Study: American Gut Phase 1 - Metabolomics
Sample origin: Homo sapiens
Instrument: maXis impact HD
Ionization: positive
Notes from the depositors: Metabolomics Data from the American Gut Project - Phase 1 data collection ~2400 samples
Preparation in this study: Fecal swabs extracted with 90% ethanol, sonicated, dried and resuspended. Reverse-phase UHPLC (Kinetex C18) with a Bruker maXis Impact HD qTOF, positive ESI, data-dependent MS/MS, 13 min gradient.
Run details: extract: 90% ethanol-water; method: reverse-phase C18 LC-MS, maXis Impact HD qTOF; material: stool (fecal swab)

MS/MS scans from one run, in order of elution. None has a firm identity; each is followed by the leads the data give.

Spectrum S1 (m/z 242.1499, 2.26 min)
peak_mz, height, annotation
84.0442, 12, C4H6NO+
86.0971, 22, C5H12N+
89.0577, 2, 
129.0624, 3, 
130.0700, 2, 
133.0859, 2, 
169.1392, 2, 
197.1277, 40, 
198.1320, 5, 
225.1240, 100, C11H17N2O3+ loss of NH3
226.1274, 14, 
242.1507, 14, precursor
Annotation: Best ion formula, uncertain: C11H20N3O3+. This ion alone may not settle the call.

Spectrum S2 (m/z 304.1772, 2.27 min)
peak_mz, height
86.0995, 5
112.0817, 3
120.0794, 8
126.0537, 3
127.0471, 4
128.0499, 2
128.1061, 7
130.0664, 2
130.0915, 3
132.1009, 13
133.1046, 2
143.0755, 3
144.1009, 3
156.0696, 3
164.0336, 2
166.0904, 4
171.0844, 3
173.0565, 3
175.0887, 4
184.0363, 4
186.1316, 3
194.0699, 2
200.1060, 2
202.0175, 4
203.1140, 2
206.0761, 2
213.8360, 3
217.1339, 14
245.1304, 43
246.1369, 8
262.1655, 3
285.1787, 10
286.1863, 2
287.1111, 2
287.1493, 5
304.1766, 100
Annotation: Best ion formula, uncertain: C15H22N5O2+. This scan alone may not settle the call.

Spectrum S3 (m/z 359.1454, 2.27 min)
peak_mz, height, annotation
116.0695, 15, 
120.0049, 5, 
130.0479, 7, 
133.0624, 11, 
134.0965, 12, C9H12N+
159.0995, 6, 
160.0782, 6, 
176.0697, 16, 
178.0879, 7, 
183.0694, 19, 
185.0745, 11, 
195.1173, 8, 
199.0425, 8, 
201.1254, 7, 
203.0800, 55, 
204.0837, 10, 
205.1015, 6, 
209.0951, 6, 
211.1079, 18, C10H15N2O3+
221.0987, 6, 
223.1099, 24, 
231.0715, 12, 
241.0931, 6, C8H17O8+
241.1173, 31, 
249.0874, 100, C12H13N2O4+
250.0909, 15, 
267.0972, 55, C12H15N2O5+ loss of C3H8O3
268.0959, 6, 
309.1790, 6, 
312.1628, 9, 
313.1377, 7, 
323.1193, 6, 
341.1339, 13, C15H21N2O7+ loss of H2O
357.1704, 10, 
357.2039, 24, 
359.1443, 30, precursor
Annotation: Likely formula C15H22N2O8 ([M+H]+, ion C15H23N2O8+). This scan alone may not settle the call.

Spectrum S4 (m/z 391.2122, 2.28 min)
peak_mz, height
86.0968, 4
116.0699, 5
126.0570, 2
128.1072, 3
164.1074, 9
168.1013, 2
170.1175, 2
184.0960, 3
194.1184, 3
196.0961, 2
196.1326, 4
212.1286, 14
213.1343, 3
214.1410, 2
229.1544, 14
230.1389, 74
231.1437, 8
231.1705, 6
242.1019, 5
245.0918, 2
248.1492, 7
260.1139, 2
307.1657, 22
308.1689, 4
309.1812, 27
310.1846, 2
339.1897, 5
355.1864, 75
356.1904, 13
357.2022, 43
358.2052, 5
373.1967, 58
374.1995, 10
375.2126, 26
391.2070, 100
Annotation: Low-mass fragments fit 164.1074 C10H14NO+, 86.0968 C5H12N+.

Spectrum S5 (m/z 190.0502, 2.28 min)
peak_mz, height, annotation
116.0447, 3, 
116.0701, 1, 
143.9795, 1, 
144.0454, 26, C9H6NO+ loss of CH2O2
145.0493, 2, 
147.9344, 1, 
160.0957, 2, 
161.8616, 2, 
161.9547, 1, 
162.0555, 45, C9H8NO2+ loss of CO
163.0585, 7, 
172.0421, 2, 
178.0548, 4, 
190.0498, 100, precursor
Annotation: Tentatively Kynurenic acid, O=C(O)c1cc(=O)c2ccccc2[nH]1 (C10H7NO3, [M+H]+). This scan alone may not settle the call.
Chance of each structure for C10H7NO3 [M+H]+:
- Kynurenic acid, O=C(O)c1cc(=O)c2ccccc2[nH]1 0.54
- 8-hydroxy-2-quinolinecarboxylic acid, O=C(O)c1ccc2cccc(O)c2n1 0.10
- other 0.36

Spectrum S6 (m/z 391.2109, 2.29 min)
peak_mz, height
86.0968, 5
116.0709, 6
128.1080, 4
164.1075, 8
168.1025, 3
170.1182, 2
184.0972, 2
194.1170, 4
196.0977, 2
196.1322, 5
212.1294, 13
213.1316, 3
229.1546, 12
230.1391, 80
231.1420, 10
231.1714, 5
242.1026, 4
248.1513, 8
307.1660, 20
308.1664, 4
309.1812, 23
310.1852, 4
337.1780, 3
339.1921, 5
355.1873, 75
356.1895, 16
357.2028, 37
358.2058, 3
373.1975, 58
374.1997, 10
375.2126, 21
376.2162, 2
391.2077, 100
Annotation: Low-mass fragments fit 164.1075 C10H14NO+, 116.0709 C5H10NO2+, 86.0968 C5H12N+.

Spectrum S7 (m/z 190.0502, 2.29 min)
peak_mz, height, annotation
116.0520, 4, 
144.0453, 20, C9H6NO+ loss of CH2O2
162.0550, 69, C9H8NO2+ loss of CO
163.0583, 3, 
172.0401, 4, C10H6NO2+ loss of H2O
190.0499, 100, precursor
Annotation: Likely Kynurenic acid, O=C(O)c1cc(=O)c2ccccc2[nH]1 (C10H7NO3, [M+H]+). Likely class: Quinolines and derivatives.
Chance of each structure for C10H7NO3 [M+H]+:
- Kynurenic acid, O=C(O)c1cc(=O)c2ccccc2[nH]1 0.79
- 8-hydroxy-2-quinolinecarboxylic acid, O=C(O)c1ccc2cccc(O)c2n1 0.05
- other 0.16

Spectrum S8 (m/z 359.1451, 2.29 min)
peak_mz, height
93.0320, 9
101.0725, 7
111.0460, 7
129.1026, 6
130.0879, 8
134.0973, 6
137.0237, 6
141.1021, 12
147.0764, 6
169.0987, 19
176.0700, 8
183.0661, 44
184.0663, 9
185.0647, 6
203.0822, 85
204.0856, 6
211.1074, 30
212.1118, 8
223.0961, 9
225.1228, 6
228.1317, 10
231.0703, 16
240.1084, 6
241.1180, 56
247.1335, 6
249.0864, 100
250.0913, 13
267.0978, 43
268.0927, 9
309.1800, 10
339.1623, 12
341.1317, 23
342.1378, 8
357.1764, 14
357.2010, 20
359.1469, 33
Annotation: Best ion formula, uncertain: C15H23N2O8+. This scan alone may not settle the call.
